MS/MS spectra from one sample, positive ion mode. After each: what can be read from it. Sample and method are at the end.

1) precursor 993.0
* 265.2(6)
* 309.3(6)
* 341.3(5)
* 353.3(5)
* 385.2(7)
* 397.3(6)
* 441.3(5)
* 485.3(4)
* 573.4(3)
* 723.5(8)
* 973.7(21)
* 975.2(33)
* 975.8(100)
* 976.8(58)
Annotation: Ion formula probably C63H126NO6+. Eluted at 1891 s.

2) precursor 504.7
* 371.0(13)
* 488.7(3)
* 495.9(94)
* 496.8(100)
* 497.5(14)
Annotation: Likely inorganic or metal-containing ion. (p = 0.65). Eluted at 1902 s.

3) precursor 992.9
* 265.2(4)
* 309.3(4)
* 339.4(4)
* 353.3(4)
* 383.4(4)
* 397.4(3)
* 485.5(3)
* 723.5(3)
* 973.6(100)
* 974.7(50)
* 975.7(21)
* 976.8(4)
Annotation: Ion formula probably C64H114NO6+. A better scan would help confirm this. Eluted at 1914 s.

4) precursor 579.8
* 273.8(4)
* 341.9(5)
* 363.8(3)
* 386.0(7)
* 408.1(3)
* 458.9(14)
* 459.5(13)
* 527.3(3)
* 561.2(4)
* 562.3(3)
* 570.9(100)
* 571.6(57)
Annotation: Likely inorganic or metal-containing ion. (p = 0.65). Eluted at 2582 s.

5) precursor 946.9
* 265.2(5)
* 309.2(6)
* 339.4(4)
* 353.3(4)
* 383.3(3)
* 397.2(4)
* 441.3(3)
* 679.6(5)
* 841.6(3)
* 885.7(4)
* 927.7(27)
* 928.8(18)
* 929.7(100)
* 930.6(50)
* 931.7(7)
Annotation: Ion formula probably C60H116NO6+. Eluted at 1846 s.

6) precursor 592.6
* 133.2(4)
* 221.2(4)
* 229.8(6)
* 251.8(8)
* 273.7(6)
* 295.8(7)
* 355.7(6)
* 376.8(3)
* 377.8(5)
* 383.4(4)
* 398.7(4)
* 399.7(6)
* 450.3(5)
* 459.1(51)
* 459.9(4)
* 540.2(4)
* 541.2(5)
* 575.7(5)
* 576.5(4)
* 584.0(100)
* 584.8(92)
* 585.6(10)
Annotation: Likely inorganic or metal-containing ion. (p = 0.65). Eluted at 2546 s.

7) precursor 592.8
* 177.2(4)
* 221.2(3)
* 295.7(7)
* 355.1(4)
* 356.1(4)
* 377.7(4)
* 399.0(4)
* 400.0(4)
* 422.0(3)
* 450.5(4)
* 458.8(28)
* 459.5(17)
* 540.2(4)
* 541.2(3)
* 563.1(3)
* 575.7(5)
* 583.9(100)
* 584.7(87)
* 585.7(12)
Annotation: Likely inorganic or metal-containing ion. (p = 0.65). Eluted at 2547 s.

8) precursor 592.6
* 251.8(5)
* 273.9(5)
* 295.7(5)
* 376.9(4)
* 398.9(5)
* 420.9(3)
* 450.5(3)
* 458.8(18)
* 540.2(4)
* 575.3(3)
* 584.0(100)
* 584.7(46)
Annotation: Likely inorganic or metal-containing ion. (p = 0.65). Eluted at 2569 s.

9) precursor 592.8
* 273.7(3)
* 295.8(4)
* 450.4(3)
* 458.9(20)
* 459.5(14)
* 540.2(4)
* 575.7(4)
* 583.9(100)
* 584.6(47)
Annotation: Likely inorganic or metal-containing ion. (p = 0.65). Eluted at 2614 s.

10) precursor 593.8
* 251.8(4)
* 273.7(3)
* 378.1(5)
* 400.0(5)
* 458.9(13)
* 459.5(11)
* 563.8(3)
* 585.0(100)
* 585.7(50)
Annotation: Likely inorganic or metal-containing ion. (p = 0.65). Eluted at 2512 s.

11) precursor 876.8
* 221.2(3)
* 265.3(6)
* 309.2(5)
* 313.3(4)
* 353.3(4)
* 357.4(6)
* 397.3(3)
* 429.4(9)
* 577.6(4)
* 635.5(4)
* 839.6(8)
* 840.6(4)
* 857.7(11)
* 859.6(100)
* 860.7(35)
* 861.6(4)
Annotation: Ion formula probably C55H106NO6+. Eluted at 1763 s.

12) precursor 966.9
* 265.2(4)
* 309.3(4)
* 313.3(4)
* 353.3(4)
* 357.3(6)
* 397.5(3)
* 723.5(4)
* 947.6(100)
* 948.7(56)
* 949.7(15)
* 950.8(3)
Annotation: Ion formula probably C62H112NO6+. Eluted at 1961 s.

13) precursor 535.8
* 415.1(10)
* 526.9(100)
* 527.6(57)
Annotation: Likely inorganic or metal-containing ion. (p = 0.65). Eluted at 2279 s.

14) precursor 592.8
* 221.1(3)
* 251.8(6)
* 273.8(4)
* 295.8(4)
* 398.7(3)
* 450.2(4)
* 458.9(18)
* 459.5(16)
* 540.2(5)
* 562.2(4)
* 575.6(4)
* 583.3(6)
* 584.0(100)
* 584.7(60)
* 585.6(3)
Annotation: Likely inorganic or metal-containing ion. (p = 0.65). Eluted at 2579 s.

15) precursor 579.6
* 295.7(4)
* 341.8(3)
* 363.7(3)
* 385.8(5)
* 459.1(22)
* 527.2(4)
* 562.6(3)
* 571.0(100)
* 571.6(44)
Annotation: Likely inorganic or metal-containing ion. (p = 0.65). Eluted at 2593 s.

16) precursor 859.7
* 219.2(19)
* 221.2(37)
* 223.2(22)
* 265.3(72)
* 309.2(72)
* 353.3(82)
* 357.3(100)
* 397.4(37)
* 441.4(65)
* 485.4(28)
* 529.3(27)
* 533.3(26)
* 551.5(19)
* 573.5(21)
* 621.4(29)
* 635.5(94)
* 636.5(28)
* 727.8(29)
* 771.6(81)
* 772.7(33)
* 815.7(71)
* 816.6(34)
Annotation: Ion formula probably C57H95O5+. Eluted at 1735 s.

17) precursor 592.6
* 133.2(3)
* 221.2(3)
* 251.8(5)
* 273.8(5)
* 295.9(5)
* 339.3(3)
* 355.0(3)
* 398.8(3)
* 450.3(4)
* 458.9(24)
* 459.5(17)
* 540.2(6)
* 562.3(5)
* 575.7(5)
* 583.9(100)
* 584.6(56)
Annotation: Likely inorganic or metal-containing ion. (p = 0.65). Eluted at 2577 s.

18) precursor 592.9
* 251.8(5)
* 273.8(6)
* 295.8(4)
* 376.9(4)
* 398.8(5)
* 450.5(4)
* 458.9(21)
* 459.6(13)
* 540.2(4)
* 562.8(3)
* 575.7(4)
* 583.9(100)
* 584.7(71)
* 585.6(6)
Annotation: Likely inorganic or metal-containing ion. (p = 0.65). Eluted at 2552 s.

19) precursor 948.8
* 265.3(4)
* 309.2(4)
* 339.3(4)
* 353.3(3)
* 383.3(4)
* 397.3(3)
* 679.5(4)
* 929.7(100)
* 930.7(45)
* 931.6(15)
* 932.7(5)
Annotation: Ion formula probably C61H106NO6+. Eluted at 1810 s.

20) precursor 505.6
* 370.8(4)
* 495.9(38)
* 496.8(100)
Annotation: Likely inorganic or metal-containing ion. (p = 0.65). Eluted at 1896 s.

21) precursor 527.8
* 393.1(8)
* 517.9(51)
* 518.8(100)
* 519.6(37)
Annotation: Likely inorganic or metal-containing ion. (p = 0.65). Eluted at 2025 s.

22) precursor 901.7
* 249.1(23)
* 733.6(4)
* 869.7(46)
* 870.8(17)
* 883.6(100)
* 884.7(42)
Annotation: Ion formula probably C51H102N2O8P+. Eluted at 2458 s.

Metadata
Source: Natrarchaeobius haloalkaliphilus
Acquired on: LTQ XL
Material: archaeal biomass lipid extract
Setting: hypersaline lake isolate
Study: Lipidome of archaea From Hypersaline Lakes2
Tags: amylolytic natronoarchaea, sulfur-respiring haloarchaea, hypersaline lakes, lipids, archaea
